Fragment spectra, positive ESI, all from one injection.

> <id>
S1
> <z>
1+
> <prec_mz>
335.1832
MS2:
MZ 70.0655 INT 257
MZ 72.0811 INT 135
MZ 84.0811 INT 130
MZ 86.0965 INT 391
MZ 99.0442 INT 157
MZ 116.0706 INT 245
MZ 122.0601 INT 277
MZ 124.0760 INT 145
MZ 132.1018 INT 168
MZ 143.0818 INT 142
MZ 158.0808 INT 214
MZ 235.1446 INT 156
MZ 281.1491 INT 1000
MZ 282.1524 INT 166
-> Ion formula probably C14H27N2O7+. Confidence 0.72. Observed at 0.8 min.
Fragment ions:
70.0655: C4H8N+
72.0811: C4H10N+
84.0811: C5H10N+
86.0965: C5H12N+
99.0442: C5H7O2+
116.0706: C5H10NO2+
122.0601: C7H8NO+
124.0760: C7H10NO+
132.1018: C6H14NO2+
143.0818: C6H11N2O2+
158.0808: C7H12NO3+
235.1446: C13H19N2O2+
281.1491: C14H21N2O4+ (3 H2O lost)

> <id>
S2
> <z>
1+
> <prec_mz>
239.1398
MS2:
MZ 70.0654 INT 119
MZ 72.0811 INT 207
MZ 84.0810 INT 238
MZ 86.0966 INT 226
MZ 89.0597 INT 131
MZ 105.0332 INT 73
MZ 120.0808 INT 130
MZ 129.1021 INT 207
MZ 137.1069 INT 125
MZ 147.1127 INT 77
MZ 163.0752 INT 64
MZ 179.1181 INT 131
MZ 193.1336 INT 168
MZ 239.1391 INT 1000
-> Ion formula probably C12H19N2O3+. A better scan would help confirm this. Confidence 0.89. Observed at 0.8 min.
Fragment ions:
70.0654: C4H8N+
72.0811: C4H10N+
84.0810: C5H10N+
86.0966: C5H12N+
105.0332: C7H5O+
120.0808: C8H10N+
129.1021: C6H13N2O+
137.1069: C8H13N2+
147.1127: C6H15N2O2+ (C6H4O lost)
163.0752: C10H11O2+ (C2H8N2O lost)
179.1181: C10H15N2O+ (C2H4O2 lost)
193.1336: C11H17N2O+ (CH2O2 lost)
239.1391: C12H19N2O3+ (precursor)

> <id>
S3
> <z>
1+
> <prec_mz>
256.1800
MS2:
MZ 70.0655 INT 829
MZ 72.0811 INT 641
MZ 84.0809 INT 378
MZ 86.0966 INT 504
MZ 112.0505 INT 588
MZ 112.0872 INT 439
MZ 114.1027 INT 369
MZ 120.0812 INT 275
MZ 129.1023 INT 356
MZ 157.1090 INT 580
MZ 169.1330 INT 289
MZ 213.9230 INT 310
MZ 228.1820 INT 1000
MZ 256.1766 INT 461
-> By mass alone: 120.0812 C8H10N+, 86.0966 C5H12N+, 84.0809 C5H10N+, 72.0811 C4H10N+, 70.0655 C4H8N+. Often a marker: 120.0812 (phenylalanine immonium), 86.0966 (leucine or isoleucine immonium), 84.0809 (lysine or pipecolate immonium); isomers are possible. No formula scored well. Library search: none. Observed at 0.9 min.

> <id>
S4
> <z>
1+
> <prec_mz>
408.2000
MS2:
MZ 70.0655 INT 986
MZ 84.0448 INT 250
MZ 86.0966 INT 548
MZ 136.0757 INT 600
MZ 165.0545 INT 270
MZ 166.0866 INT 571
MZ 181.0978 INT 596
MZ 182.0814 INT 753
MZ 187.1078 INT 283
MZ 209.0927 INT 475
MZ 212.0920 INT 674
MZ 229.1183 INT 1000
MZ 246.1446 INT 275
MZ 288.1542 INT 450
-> C16H30N3O9+; most likely C16H29N3O9 as [M+H]+. No structure assigned. Confidence 0.73. Observed at 1.0 min.
Fragment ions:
70.0655: C4H8N+
84.0448: C4H6NO+
86.0966: C5H12N+
136.0757: C8H10NO+
165.0545: C9H9O3+
166.0866: C9H12NO2+
181.0978: C9H13N2O2+
182.0814: C9H12NO3+
187.1078: C8H15N2O3+
209.0927: C10H13N2O3+
212.0920: C10H14NO4+
229.1183: C10H17N2O4+
246.1446: C10H20N3O4+
288.1542: C12H22N3O5+

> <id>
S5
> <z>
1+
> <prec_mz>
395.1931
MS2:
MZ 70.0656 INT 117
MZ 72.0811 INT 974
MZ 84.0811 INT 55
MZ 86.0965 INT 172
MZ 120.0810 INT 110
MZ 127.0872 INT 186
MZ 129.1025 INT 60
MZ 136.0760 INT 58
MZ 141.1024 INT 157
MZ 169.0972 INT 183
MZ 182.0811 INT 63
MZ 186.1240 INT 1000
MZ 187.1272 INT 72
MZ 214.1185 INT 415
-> [M+H]+ of C18H26N4O6; a weak lead is Asn-Val-Tyr, CC(C)C(NC(=O)C(N)CC(N)=O)C(=O)NC(Cc1ccc(O)cc1)C(=O)O or something close to it. Confidence 0.53. Observed at 1.2 min.
Fragment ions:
70.0656: C4H8N+
72.0811: C4H10N+
84.0811: C5H10N+
86.0965: C5H12N+
120.0810: C8H10N+
127.0872: C6H11N2O+
129.1025: C6H13N2O+
136.0760: C8H10NO+
141.1024: C7H13N2O+
169.0972: C8H13N2O2+
182.0811: C9H12NO3+
186.1240: C8H16N3O2+
214.1185: C9H16N3O3+
Chance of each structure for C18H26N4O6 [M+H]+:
Asn-Val-Tyr, CC(C)C(NC(=O)C(N)CC(N)=O)C(=O)NC(Cc1ccc(O)cc1)C(=O)O: 0.53
Val-Asn-Tyr, CC(C)C(N)C(=O)NC(CC(N)=O)C(=O)NC(Cc1ccc(O)cc1)C(=O)O: 0.04
not listed: 0.43

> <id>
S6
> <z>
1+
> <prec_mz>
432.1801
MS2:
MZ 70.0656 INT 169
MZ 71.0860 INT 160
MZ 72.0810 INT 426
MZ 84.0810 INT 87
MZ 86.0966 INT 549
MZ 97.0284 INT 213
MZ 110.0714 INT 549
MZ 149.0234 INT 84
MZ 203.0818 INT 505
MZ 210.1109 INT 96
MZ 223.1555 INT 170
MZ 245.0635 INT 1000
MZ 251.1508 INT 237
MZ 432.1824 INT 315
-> By mass alone: 86.0966 C5H12N+, 84.0810 C5H10N+, 72.0810 C4H10N+, 71.0860 C5H11+, 70.0656 C4H8N+. Often a marker: 86.0966 (leucine or isoleucine immonium), 70.0656 (proline immonium); isomers are possible. Tentative formulas, best first: C18H30N3O7S+ 0.12. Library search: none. Observed at 1.2 min.

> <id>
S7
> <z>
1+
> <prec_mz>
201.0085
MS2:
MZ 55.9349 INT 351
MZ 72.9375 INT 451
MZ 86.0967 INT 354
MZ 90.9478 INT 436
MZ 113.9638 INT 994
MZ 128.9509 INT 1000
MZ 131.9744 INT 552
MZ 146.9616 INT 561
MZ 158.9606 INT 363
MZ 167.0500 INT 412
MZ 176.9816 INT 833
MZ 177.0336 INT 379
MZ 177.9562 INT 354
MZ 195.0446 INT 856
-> Likely inorganic or metal-containing ion. Confidence 0.80. Observed at 1.2 min.

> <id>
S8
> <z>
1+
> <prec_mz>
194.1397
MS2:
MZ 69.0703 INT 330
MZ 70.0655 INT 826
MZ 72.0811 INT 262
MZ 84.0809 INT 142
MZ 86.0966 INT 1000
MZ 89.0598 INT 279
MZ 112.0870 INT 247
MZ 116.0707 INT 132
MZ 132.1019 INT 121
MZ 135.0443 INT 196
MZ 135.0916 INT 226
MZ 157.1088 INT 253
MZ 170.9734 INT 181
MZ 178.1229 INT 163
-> C9H16N5+; most likely C9H15N5 as [M+H]+. No structure assigned. A better scan would help confirm this. Confidence 0.82. Observed at 0.9 min.
Fragment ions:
69.0703: C5H9+
70.0655: C4H8N+
72.0811: C4H10N+
84.0809: C5H10N+
86.0966: C5H12N+
112.0870: C5H10N3+ (C4H6N2 lost)
135.0916: C8H11N2+ (CH5N3 lost)

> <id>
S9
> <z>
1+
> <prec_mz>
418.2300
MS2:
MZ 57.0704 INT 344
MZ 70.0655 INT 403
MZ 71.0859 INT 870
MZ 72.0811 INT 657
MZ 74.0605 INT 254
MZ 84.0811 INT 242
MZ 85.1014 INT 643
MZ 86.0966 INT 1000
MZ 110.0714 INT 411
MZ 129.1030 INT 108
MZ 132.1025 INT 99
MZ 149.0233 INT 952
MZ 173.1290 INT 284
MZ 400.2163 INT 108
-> By mass alone: 132.1025 C6H14NO2+, 129.1030 C6H13N2O+, 86.0966 C5H12N+, 85.1014 C6H13+, 84.0811 C5H10N+, 74.0605 C3H8NO+, 72.0811 C4H10N+, 71.0859 C5H11+, 70.0655 C4H8N+, 57.0704 C4H9+. Often a marker: 86.0966 (leucine or isoleucine immonium), 84.0811 (lysine or pipecolate immonium), 70.0655 (proline immonium); isomers are possible. No formula scored well. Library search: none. Observed at 1.1 min.

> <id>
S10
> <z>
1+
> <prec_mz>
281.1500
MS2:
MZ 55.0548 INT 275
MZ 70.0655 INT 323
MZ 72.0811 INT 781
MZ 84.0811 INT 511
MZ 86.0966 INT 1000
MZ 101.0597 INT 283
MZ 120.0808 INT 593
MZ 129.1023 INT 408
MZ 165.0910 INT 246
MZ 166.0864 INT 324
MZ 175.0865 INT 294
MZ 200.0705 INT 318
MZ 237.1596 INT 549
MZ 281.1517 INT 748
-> C14H21N2O4+; most likely C14H20N2O4 as [M+H]+. No structure assigned. Confidence 0.77. Observed at 1.0 min.
Fragment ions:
55.0548: C4H7+
70.0655: C4H8N+
72.0811: C4H10N+
84.0811: C5H10N+
86.0966: C5H12N+
101.0597: C5H9O2+
120.0808: C8H10N+
129.1023: C6H13N2O+
165.0910: C10H13O2+
166.0864: C9H12NO2+
175.0865: C10H11N2O+
200.0705: C12H10NO2+ (C2H11NO2 lost)
237.1596: C13H21N2O2+ (CO2 lost)
281.1517: C14H21N2O4+ (precursor)

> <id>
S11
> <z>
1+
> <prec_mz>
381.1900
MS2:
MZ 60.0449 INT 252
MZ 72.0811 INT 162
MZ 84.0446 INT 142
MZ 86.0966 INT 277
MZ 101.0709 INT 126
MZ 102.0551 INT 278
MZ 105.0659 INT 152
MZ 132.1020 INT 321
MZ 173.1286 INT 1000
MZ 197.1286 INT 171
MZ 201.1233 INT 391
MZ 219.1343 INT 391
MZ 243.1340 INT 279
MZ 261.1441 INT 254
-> By mass alone: 102.0551 C4H8NO2+, 101.0709 C4H9N2O+, 86.0966 C5H12N+, 84.0446 C4H6NO+, 72.0811 C4H10N+, 60.0449 C2H6NO+. Often a marker: 86.0966 (leucine or isoleucine immonium); isomers are possible. No formula scored well. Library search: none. Observed at 1.1 min.

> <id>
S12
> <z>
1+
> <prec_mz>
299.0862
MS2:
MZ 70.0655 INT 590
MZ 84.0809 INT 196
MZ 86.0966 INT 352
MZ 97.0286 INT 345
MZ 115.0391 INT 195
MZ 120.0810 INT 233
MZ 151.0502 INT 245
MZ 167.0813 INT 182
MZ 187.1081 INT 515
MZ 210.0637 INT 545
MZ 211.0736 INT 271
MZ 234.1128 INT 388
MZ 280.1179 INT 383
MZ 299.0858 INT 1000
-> C12H15N2O7+; most likely C12H14N2O7 as [M+H]+. No structure assigned. Confidence 0.75. Observed at 0.7 min.
Fragment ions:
70.0655: C4H8N+
84.0809: C5H10N+
97.0286: C5H5O2+
115.0391: C5H7O3+
120.0810: C8H10N+
151.0502: C7H7N2O2+
167.0813: C8H11N2O2+
210.0637: C9H10N2O4+•
299.0858: C12H15N2O7+ (precursor)
Chance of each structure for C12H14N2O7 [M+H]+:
O=C(O)C1=NC(C(=O)O)CC(C=CNC(CO)C(=O)O)=C1 (in silico): 0.22
not listed: 0.78

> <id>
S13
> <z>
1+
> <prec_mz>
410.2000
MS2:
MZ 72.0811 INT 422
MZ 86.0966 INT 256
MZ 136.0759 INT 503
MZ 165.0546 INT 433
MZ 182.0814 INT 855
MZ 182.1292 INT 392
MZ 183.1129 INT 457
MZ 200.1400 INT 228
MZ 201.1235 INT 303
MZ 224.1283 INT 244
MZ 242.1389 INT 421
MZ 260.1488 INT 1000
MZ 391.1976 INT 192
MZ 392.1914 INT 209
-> Mass differences fit H2O to 392.1914. By mass alone: 86.0966 C5H12N+, 72.0811 C4H10N+. Often a marker: 86.0966 (leucine or isoleucine immonium); isomers are possible. No formula scored well. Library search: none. Observed at 1.2 min.

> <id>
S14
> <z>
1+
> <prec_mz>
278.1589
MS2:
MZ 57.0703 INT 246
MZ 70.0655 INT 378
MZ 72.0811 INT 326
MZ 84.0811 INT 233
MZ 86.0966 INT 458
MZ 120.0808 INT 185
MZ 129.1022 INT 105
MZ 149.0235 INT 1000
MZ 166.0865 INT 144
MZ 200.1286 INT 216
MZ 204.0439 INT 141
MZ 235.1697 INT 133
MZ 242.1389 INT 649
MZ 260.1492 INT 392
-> C12H24NO6+; most likely C12H23NO6 as [M+H]+. No structure assigned. Confidence 0.81. Observed at 1.0 min.
Fragment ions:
57.0703: C4H9+
70.0655: C4H8N+
72.0811: C4H10N+
84.0811: C5H10N+
86.0966: C5H12N+
120.0808: C8H10N+
149.0235: C8H5O3+
166.0865: C9H12NO2+
200.1286: C10H18NO3+ (C2H6O3 lost)
242.1389: C12H20NO4+ (2 H2O lost)
260.1492: C12H22NO5+ (H2O lost)

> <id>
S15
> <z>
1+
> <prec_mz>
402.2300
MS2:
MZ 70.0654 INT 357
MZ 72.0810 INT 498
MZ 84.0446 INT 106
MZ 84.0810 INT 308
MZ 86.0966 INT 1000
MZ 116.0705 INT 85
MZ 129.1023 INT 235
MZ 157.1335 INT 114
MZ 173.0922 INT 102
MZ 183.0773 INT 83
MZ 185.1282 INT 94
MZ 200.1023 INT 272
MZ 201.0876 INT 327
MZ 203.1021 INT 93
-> By mass alone: 116.0705 C5H10NO2+, 86.0966 C5H12N+, 84.0810 C5H10N+, 84.0446 C4H6NO+, 72.0810 C4H10N+, 70.0654 C4H8N+. Often a marker: 86.0966 (leucine or isoleucine immonium), 84.0810 (lysine or pipecolate immonium), 70.0654 (proline immonium); isomers are possible. No formula scored well. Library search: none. Observed at 1.1 min.

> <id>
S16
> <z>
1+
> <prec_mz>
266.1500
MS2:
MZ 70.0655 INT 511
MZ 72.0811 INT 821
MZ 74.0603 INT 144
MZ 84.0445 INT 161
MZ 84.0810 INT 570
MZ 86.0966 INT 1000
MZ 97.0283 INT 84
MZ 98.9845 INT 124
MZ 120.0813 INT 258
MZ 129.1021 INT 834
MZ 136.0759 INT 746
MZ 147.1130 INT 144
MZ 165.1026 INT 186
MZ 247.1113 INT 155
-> By mass alone: 120.0813 C8H10N+, 86.0966 C5H12N+, 84.0810 C5H10N+, 84.0445 C4H6NO+, 74.0603 C3H8NO+, 72.0811 C4H10N+, 70.0655 C4H8N+. Often a marker: 120.0813 (phenylalanine immonium), 86.0966 (leucine or isoleucine immonium), 84.0810 (lysine or pipecolate immonium); isomers are possible. Tentative formulas, best first: C13H20N3O3+ 0.45. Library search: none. Observed at 0.9 min.

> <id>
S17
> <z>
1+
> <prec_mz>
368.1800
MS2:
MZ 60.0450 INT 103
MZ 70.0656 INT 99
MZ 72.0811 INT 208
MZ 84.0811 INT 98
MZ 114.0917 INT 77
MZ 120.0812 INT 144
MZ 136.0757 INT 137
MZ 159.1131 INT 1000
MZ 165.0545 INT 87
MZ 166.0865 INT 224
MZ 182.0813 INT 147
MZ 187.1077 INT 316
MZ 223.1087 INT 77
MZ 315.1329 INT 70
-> [M+H]+ of C17H25N3O6; a weak lead is Ser-Val-Tyr, CC(C)C(NC(=O)C(N)CO)C(=O)NC(Cc1ccc(O)cc1)C(=O)O or something close to it. Confidence 0.52. Observed at 1.2 min.
Fragment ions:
60.0450: C2H6NO+
70.0656: C4H8N+
72.0811: C4H10N+
84.0811: C5H10N+
114.0917: C6H12NO+
120.0812: C8H10N+
136.0757: C8H10NO+
159.1131: C7H15N2O2+
165.0545: C9H9O3+
166.0865: C9H12NO2+
182.0813: C9H12NO3+
187.1077: C8H15N2O3+
223.1087: C11H15N2O3+
315.1329: C17H19N2O4+ (2 H2O + NH3 lost)
Chance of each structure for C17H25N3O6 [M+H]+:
Ser-Val-Tyr, CC(C)C(NC(=O)C(N)CO)C(=O)NC(Cc1ccc(O)cc1)C(=O)O: 0.28
Val-Ser-Tyr, CC(C)C(N)C(=O)NC(CO)C(=O)NC(Cc1ccc(O)cc1)C(=O)O: 0.05
not listed: 0.67

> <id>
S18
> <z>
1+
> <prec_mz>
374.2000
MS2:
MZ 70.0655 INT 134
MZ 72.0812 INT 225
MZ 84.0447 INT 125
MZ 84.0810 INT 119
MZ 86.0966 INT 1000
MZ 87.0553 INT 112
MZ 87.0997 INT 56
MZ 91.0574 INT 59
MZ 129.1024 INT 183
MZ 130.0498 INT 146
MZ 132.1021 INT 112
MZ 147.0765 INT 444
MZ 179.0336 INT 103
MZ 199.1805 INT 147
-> By mass alone: 130.0498 C5H8NO3+, 87.0553 C3H7N2O+, 86.0966 C5H12N+, 84.0810 C5H10N+, 84.0447 C4H6NO+, 72.0812 C4H10N+, 70.0655 C4H8N+. Often a marker: 86.0966 (leucine or isoleucine immonium); isomers are possible. No formula scored well. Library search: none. Observed at 1.1 min.

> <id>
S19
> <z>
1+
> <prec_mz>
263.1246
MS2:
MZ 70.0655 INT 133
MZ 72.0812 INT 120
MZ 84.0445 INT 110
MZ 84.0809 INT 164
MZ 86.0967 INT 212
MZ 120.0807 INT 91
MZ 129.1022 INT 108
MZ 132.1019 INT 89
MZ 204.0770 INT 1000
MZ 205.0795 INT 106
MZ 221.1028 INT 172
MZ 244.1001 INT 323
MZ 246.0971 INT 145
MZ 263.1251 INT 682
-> Mass differences fit NH3 to 246.0971. By mass alone: 86.0967 C5H12N+, 84.0809 C5H10N+, 84.0445 C4H6NO+, 72.0812 C4H10N+, 70.0655 C4H8N+. Often a marker: 86.0967 (leucine or isoleucine immonium), 84.0809 (lysine or pipecolate immonium); isomers are possible. No formula scored well. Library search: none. Observed at 0.8 min.

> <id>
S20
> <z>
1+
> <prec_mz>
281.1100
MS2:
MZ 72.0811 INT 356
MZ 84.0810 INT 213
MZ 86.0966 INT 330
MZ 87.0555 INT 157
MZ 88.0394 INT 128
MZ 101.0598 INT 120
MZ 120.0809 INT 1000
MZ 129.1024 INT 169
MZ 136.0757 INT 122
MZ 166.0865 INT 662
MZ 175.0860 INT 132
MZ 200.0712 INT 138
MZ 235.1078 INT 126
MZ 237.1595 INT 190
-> By mass alone: 120.0809 C8H10N+, 88.0394 C3H6NO2+, 87.0555 C3H7N2O+, 86.0966 C5H12N+, 84.0810 C5H10N+, 72.0811 C4H10N+. Often a marker: 120.0809 (phenylalanine immonium), 86.0966 (leucine or isoleucine immonium), 84.0810 (lysine or pipecolate immonium); isomers are possible. No formula scored well. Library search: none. Observed at 1.1 min.

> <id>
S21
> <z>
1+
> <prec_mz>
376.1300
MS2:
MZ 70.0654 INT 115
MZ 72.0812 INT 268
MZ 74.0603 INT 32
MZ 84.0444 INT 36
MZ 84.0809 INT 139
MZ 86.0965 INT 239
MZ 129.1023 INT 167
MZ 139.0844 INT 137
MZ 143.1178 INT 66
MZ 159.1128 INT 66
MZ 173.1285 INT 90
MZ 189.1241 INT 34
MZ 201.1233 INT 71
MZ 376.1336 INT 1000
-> By mass alone: 86.0965 C5H12N+, 84.0809 C5H10N+, 84.0444 C4H6NO+, 74.0603 C3H8NO+, 72.0812 C4H10N+, 70.0654 C4H8N+. Often a marker: 86.0965 (leucine or isoleucine immonium), 84.0809 (lysine or pipecolate immonium), 70.0654 (proline immonium); isomers are possible. No formula scored well. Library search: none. Observed at 0.8 min.

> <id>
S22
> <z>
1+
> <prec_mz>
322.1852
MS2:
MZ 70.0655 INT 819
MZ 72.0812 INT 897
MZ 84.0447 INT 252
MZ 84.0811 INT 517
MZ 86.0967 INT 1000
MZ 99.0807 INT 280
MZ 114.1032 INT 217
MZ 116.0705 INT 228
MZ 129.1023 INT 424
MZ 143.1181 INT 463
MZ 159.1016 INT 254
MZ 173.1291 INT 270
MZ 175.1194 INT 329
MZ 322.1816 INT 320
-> Ion formula probably C15H24N5O3+. Confidence 0.52. Observed at 1.0 min.
Fragment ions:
70.0655: C4H8N+
72.0812: C4H10N+
84.0447: C4H6NO+
84.0811: C5H10N+
86.0967: C5H12N+
99.0807: C6H11O+
114.1032: C5H12N3+
116.0705: C5H10NO2+
129.1023: C6H13N2O+
143.1181: C7H15N2O+
159.1016: C8H15O3+
173.1291: C8H17N2O2+
175.1194: C6H15N4O2+
Chance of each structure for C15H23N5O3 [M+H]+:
N=C(N)NCCCC(NC(=O)C(N)Cc1ccccc1)C(=O)O: 0.11
not listed: 0.89

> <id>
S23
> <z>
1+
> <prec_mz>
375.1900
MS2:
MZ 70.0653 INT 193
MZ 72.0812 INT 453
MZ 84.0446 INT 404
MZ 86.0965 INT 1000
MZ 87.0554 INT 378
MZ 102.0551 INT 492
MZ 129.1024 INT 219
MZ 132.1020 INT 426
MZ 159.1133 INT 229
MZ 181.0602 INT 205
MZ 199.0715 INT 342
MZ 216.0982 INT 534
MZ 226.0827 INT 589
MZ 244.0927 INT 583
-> [M+H]+ of C15H26N4O7; a weak lead is Asn-Glu-Ile, CCC(C)C(NC(=O)C(CCC(=O)O)NC(=O)C(N)CC(N)=O)C(=O)O or something close to it. Confidence 0.52. Observed at 0.9 min.
Fragment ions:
70.0653: C4H8N+
72.0812: C4H10N+
84.0446: C4H6NO+
86.0965: C5H12N+
87.0554: C3H7N2O+
102.0551: C4H8NO2+
129.1024: C6H13N2O+
132.1020: C6H14NO2+
159.1133: C7H15N2O2+
181.0602: C8H9N2O3+
199.0715: C8H11N2O4+
216.0982: C8H14N3O4+
226.0827: C9H12N3O4+
244.0927: C9H14N3O5+
Chance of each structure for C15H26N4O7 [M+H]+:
Asn-Glu-Ile, CCC(C)C(NC(=O)C(CCC(=O)O)NC(=O)C(N)CC(N)=O)C(=O)O: 0.34
Asn-Glu-Leu, CC(C)CC(NC(=O)C(CCC(=O)O)NC(=O)C(N)CC(N)=O)C(=O)O: 0.03
not listed: 0.63

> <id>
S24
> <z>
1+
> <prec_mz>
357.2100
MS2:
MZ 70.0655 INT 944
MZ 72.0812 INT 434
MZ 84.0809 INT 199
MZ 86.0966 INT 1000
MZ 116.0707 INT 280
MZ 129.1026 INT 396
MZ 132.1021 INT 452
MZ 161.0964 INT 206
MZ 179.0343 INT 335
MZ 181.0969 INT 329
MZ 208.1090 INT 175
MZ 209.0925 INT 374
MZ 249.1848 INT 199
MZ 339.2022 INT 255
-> By mass alone: 116.0707 C5H10NO2+, 86.0966 C5H12N+, 84.0809 C5H10N+, 72.0812 C4H10N+, 70.0655 C4H8N+. Often a marker: 86.0966 (leucine or isoleucine immonium), 84.0809 (lysine or pipecolate immonium), 70.0655 (proline immonium); isomers are possible. No formula scored well. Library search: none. Observed at 1.3 min.

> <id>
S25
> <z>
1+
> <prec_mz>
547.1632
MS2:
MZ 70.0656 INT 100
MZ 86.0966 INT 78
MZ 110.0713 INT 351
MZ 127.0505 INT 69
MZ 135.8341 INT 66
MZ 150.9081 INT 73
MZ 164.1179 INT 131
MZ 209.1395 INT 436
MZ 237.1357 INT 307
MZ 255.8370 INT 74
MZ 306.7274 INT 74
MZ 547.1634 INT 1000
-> By mass alone: 164.1179 C9H14N3+, 86.0966 C5H12N+, 70.0656 C4H8N+. Often a marker: 86.0966 (leucine or isoleucine immonium), 70.0656 (proline immonium); isomers are possible. No formula scored well. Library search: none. Observed at 1.0 min.

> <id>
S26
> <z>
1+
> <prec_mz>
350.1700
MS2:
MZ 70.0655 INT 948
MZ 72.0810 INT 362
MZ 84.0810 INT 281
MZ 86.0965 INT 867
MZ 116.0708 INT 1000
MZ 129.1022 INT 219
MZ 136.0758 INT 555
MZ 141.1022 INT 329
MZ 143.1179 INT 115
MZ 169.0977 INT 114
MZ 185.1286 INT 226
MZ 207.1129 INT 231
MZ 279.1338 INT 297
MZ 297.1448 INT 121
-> [M+H]+ of C17H23N3O5; a weak lead is Ala-Tyr-Pro, CC(N)C(=O)NC(Cc1ccc(O)cc1)C(=O)N1CCCC1C(=O)O or something close to it. Confidence 0.50. Observed at 0.9 min.
Fragment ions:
70.0655: C4H8N+
72.0810: C4H10N+
84.0810: C5H10N+
86.0965: C5H12N+
116.0708: C5H10NO2+
129.1022: C6H13N2O+
136.0758: C8H10NO+
141.1022: C7H13N2O+
143.1179: C7H15N2O+
169.0977: C8H13N2O2+
185.1286: C9H17N2O2+
207.1129: C11H15N2O2+
279.1338: C14H19N2O4+ (C3H5NO lost)
297.1448: C14H21N2O5+ (C3H3N lost)
Chance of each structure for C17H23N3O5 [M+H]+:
Ala-Tyr-Pro, CC(N)C(=O)NC(Cc1ccc(O)cc1)C(=O)N1CCCC1C(=O)O: 0.11
Tyr-Ala-Pro, CC(NC(=O)C(N)Cc1ccc(O)cc1)C(=O)N1CCCC1C(=O)O: 0.09
not listed: 0.80

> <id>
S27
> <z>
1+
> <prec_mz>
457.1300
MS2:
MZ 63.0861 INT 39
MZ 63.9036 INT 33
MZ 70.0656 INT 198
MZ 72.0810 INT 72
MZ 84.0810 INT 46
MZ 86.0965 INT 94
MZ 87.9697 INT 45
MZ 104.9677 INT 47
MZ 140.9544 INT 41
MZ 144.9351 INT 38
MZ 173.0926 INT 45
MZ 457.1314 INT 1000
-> By mass alone: 86.0965 C5H12N+, 84.0810 C5H10N+, 72.0810 C4H10N+, 70.0656 C4H8N+. Often a marker: 86.0965 (leucine or isoleucine immonium), 84.0810 (lysine or pipecolate immonium), 70.0656 (proline immonium); isomers are possible. No formula scored well. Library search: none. Observed at 1.2 min.

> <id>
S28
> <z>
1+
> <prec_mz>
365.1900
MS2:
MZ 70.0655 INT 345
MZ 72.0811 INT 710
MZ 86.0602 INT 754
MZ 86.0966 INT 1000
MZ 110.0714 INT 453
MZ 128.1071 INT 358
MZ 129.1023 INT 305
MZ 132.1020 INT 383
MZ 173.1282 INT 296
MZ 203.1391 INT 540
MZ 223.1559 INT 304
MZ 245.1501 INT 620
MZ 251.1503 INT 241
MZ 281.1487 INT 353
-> C15H29N2O8+; most likely C15H28N2O8 as [M+H]+. No structure assigned. A better scan would help confirm this. Confidence 0.83. Observed at 1.3 min.
Fragment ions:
70.0655: C4H8N+
72.0811: C4H10N+
86.0602: C4H8NO+
86.0966: C5H12N+
128.1071: C7H14NO+
129.1023: C6H13N2O+
132.1020: C6H14NO2+
173.1282: C8H17N2O2+
203.1391: C9H19N2O3+
223.1559: C13H21NO2+•
245.1501: C11H21N2O4+
251.1503: C11H23O6+
281.1487: C14H21N2O4+ (CH8O4 lost)

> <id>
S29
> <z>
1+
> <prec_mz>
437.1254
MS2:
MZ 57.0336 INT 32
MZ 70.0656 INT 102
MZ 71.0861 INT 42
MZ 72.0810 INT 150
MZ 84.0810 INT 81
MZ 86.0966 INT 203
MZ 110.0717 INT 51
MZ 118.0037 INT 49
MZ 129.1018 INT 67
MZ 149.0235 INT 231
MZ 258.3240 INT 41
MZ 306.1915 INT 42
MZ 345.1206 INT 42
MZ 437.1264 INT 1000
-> By mass alone: 86.0966 C5H12N+, 84.0810 C5H10N+, 72.0810 C4H10N+, 71.0861 C5H11+, 70.0656 C4H8N+, 57.0336 C3H5O+. Often a marker: 86.0966 (leucine or isoleucine immonium), 84.0810 (lysine or pipecolate immonium), 70.0656 (proline immonium); isomers are possible. No formula scored well. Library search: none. Observed at 0.8 min.

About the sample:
Sample origin: Rattus norvegicus
MS platform: Q Exactive
Preparation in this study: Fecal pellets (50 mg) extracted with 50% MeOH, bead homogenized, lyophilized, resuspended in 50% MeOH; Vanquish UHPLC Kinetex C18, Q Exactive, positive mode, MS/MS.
Sample metadata: material: feces
Project: ONR RatStudy
Keywords: Sleep Deprivation
Accession: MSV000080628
